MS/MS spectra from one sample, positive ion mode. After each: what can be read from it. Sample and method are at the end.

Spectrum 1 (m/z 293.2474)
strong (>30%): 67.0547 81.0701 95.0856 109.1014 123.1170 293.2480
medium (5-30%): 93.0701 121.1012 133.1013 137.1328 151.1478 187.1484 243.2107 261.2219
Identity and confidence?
Precursor loses CH4O to 261.2219. Assigned ions: 109.1014 C8H13+, 95.0856 C7H11+, 81.0701 C6H9+. Tentatively the lipid FA 18:3 methyl ester (C19H32O2, [M+H]+). Estimated probability 0.54. Elutes at 8.5 min.

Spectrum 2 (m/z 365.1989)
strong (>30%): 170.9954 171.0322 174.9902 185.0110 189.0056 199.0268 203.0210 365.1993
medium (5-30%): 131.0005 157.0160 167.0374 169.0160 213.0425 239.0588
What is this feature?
Reads as metal adduct ion. Estimated probability 0.73. Elutes at 8.5 min.

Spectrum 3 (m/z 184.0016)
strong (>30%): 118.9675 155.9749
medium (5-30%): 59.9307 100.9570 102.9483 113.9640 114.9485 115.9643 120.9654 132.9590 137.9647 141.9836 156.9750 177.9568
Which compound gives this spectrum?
Reads as inorganic or metal-containing ion. Estimated probability 0.80. Elutes at 8.5 min.

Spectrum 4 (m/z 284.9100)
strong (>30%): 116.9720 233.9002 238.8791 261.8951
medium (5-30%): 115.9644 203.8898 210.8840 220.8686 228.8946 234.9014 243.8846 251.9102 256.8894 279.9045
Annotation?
Reads as inorganic or metal-containing ion. Estimated probability 0.80. Elutes at 8.6 min.

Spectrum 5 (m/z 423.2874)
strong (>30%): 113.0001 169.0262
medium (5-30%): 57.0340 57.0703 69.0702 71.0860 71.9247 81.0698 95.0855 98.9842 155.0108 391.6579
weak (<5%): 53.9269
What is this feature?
Tentative composition C21H44O6P+. This scan alone may not settle the call. Estimated probability 0.80. Elutes at 8.6 min.

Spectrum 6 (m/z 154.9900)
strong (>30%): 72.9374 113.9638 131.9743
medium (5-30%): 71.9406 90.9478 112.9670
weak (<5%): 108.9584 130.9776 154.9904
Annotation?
Reads as inorganic or metal-containing ion. Estimated probability 0.80. Elutes at 8.6 min.

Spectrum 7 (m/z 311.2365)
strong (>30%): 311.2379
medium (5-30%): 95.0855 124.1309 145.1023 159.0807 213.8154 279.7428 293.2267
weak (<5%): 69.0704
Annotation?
Precursor loses H2O to 293.2267. Fragments: 293.2267 C22H29+, 145.1023 C11H13+, 95.0855 C7H11+. Tentative composition C22H31O+. Estimated probability 0.86. Elutes at 8.6 min.
Structure candidates, most likely first: C#CC1C=CCCC1CCCCCC1OC2=C(CCC=C2)C1C as [M+H]+ 0.16; CC12CCC(O)CC1CCC1C2CCC23CC=CC(=O)C2CCC13 as [M+H-H2O]+ 0.12; CC12CCC(O)CC1CCC1C2CCC23C=CC(=O)CC2CCC13 as [M+H-H2O]+ 0.07; other 0.65

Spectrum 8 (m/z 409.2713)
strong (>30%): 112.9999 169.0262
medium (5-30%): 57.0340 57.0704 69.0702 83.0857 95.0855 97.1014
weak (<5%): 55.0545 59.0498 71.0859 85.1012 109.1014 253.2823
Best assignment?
Assigned ions: 169.0262 C4H10O5P+, 112.9999 CH6O4P+, 83.0857 C6H11+. Likely formula C20H41O6P ([M+H]+, ion C20H42O6P+). Estimated probability 0.90. Elutes at 8.7 min.
Structure candidates for C20H41O6P [M+H]+, most likely first: CCCCCCCCCCCCCCCC1OCC(COP(=O)(O)OC)O1 (in silico) 0.19; other 0.81

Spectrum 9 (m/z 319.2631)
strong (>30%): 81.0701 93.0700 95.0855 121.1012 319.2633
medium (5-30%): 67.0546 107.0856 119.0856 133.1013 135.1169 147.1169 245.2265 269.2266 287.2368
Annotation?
Precursor loses CH4O to 287.2368. Assigned ions: 121.1012 C9H13+, 95.0855 C7H11+, 93.0700 C7H9+. Tentatively the lipid FA 20:3;O methyl ester (C21H36O3, [M+H-H2O]+). Estimated probability 0.74. Elutes at 8.7 min.

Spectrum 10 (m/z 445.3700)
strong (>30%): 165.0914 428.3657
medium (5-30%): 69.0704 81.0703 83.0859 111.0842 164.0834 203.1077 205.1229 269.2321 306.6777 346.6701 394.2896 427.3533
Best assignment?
Fragments: 205.1229 C13H17O2+, 203.1077 C13H15O2+, 165.0914 C10H13O2+, 83.0859 C6H11+, 81.0703 C6H9+, 69.0704 C5H9+. Likely formula C29H48O3 ([M+H]+, ion C29H49O3+). Likely class: Prenol lipids. Estimated probability 0.85. Elutes at 8.7 min.
Structure candidates for C29H48O3 [M+H]+, most likely first: Cc1c(C)c2c(c(C)c1O)CC(=O)C(C)(CCCC(C)CCCC(C)CCCC(C)C)O2 0.17; Cc1c(C)c2c(c(C)c1O)CCC(C)(CCCC(C)CCCC(C)CCCC1(C)CO1)O2 (in silico) 0.06; other 0.77

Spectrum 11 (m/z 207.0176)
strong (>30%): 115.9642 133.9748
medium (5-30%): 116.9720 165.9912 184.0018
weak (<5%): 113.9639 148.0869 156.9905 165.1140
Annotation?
Reads as inorganic or metal-containing ion. This scan alone may not settle the call. Estimated probability 0.78. Elutes at 8.7 min.

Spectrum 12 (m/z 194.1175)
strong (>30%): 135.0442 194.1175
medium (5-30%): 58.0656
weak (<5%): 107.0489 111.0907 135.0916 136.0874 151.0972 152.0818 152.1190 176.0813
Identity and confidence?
Precursor loses C3H9N to 135.0442. Fragment formulas: 135.0442 C8H7O2+, 58.0656 C3H8N+. [M]+ of C11H16NO2; best candidate, uncertain: (4-carboxyphenyl)methyl-trimethylazanium, C[N+](C)(C)Cc1ccc(C(=O)O)cc1. Estimated probability 0.57. Elutes at 8.8 min.
Structure candidates for C11H16NO2 [M]+, most likely first: (4-carboxyphenyl)methyl-trimethylazanium, C[N+](C)(C)Cc1ccc(C(=O)O)cc1 0.57; (3-carboxyphenyl)methyl-trimethylazanium, C[N+](C)(C)Cc1cccc(C(=O)O)c1 0.06; other 0.37

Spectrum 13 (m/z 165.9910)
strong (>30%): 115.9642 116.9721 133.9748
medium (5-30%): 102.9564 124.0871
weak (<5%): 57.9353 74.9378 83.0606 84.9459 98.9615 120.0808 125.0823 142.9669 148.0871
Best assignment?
Reads as inorganic or metal-containing ion. Estimated probability 0.80. Elutes at 8.8 min.

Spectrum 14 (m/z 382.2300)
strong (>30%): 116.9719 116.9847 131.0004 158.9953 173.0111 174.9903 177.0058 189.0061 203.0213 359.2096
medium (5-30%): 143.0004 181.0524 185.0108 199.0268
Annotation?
Unknown. Elutes at 8.8 min.

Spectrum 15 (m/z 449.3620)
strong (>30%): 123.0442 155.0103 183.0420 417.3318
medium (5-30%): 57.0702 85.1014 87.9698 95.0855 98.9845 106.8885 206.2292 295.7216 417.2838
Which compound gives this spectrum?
Assigned ions: 123.0442 C7H7O2+, 95.0855 C7H11+, 85.1014 C6H13+, 57.0702 C4H9+. Likely formula C28H48O4 ([M+H]+, ion C28H49O4+). Some main peaks are unassigned, so the spectrum may be mixed. Elutes at 8.9 min.

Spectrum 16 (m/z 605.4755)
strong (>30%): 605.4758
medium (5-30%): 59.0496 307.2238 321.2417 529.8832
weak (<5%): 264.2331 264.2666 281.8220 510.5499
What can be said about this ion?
Tentative composition C35H66NaO6+. Elutes at 8.9 min.

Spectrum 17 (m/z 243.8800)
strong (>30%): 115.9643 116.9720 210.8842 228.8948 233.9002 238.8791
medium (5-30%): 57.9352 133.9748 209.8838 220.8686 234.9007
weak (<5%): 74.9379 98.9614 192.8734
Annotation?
Reads as inorganic or metal-containing ion. Estimated probability 0.80. Elutes at 8.9 min.

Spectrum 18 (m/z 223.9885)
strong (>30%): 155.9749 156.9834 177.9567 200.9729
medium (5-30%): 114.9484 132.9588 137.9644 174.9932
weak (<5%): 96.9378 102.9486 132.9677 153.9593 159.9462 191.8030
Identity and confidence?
Reads as inorganic or metal-containing ion. Estimated probability 0.80. Elutes at 9.0 min.

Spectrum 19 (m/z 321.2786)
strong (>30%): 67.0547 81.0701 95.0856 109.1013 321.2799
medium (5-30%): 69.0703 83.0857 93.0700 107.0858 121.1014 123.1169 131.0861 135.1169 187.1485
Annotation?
Main product ions: 95.0856 C7H11+, 81.0701 C6H9+. Tentatively the lipid FA 20:2;O methyl ester (C21H38O3, [M+H-H2O]+). Estimated probability 0.84. Elutes at 9.0 min.

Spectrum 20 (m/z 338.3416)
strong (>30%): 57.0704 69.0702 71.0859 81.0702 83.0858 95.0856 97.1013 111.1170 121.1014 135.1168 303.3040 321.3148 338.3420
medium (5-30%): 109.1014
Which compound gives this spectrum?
Precursor loses NH3 to 321.3148, H2O + NH3 to 303.3040. Peaks explained: 97.1013 C7H13+, 83.0858 C6H11+, 69.0702 C5H9+. Likely formula C22H43NO ([M+H]+, ion C22H44NO+). Likely class: Fatty Acyls. Estimated probability 0.95. Elutes at 9.0 min.

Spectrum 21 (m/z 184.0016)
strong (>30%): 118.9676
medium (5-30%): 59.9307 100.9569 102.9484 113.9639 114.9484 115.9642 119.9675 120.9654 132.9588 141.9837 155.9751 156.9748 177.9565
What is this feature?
Reads as inorganic or metal-containing ion. Estimated probability 0.80. Elutes at 9.0 min.

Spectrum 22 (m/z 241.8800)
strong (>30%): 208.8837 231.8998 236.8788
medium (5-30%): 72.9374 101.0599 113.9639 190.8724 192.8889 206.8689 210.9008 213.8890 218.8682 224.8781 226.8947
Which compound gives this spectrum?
Reads as inorganic or metal-containing ion. Estimated probability 0.80. Elutes at 9.1 min.

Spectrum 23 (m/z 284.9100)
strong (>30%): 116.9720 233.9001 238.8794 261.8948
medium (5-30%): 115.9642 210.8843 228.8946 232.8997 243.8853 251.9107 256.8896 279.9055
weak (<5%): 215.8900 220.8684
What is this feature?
Reads as inorganic or metal-containing ion. Estimated probability 0.80. Elutes at 9.1 min.

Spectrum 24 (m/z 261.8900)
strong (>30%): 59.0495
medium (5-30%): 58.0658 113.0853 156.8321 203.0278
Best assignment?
Reads as inorganic or metal-containing ion. This scan alone may not settle the call. Estimated probability 0.78. Elutes at 9.1 min.

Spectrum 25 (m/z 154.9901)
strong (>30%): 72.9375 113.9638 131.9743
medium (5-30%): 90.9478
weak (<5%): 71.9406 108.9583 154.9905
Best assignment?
Reads as inorganic or metal-containing ion. Estimated probability 0.80. Elutes at 9.1 min.

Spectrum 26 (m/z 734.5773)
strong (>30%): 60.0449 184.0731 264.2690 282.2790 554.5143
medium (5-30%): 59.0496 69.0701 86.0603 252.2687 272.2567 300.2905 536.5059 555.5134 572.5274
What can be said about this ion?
Precursor loses C6H10O5 to 572.5274, C6H12O6 to 554.5143. Ranked ion formulas (unconfirmed): C40H80NO10+, score 0.82. Assuming C40H80NO10+: assigned ions: 282.2790 C18H36NO+, 60.0449 C2H6NO+. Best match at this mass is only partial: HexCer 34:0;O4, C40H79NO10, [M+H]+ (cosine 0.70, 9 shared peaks). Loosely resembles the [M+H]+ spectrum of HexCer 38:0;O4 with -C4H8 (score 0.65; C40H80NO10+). Elutes at 9.2 min.

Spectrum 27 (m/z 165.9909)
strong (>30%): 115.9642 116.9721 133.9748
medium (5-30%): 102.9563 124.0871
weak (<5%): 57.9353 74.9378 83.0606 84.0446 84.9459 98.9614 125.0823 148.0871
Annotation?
Reads as inorganic or metal-containing ion. Estimated probability 0.80. Elutes at 9.3 min.

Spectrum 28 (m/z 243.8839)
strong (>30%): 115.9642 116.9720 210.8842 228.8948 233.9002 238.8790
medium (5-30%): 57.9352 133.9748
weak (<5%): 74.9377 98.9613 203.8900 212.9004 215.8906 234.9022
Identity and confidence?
Reads as inorganic or metal-containing ion. Estimated probability 0.80. Elutes at 9.6 min.

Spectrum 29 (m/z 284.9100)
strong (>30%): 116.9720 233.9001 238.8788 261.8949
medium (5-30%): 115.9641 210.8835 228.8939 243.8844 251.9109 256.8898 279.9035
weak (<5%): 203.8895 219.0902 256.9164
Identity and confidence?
Reads as inorganic or metal-containing ion. Estimated probability 0.80. Elutes at 9.6 min.

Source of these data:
Organism: Mus musculus
MS platform: Q Exactive
Material: colon
Extract: methanol-water (1:1)
Method: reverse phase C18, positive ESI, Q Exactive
Dataset: ABX 3D Mouse Plates 1-16
